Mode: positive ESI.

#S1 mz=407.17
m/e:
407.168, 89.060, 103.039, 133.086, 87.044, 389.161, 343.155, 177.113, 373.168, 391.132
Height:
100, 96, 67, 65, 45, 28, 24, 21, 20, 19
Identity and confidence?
Low-mass fragments fit 133.086 C6H13O3+, 103.039 C4H7O3+, 89.060 C4H9O2+, 87.044 C4H7O2+. RT 310 s.

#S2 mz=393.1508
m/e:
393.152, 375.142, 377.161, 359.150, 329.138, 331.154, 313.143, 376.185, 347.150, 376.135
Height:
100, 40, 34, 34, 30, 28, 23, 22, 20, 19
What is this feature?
Likely metal adduct ion. RT 310 s.

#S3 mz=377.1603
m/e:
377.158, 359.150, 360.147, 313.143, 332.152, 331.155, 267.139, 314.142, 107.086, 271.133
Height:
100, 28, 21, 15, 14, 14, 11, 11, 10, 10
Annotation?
Low-mass fragments fit 107.086 C8H11+. RT 308 s.

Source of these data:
Source given for the study: environmental samples
Acquired on: Q Exactive
Preparation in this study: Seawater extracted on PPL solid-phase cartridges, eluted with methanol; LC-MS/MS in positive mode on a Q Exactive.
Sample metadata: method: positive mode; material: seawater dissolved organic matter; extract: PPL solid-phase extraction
Study: Marine DOM Hawaii K-Bay Survey
Keywords: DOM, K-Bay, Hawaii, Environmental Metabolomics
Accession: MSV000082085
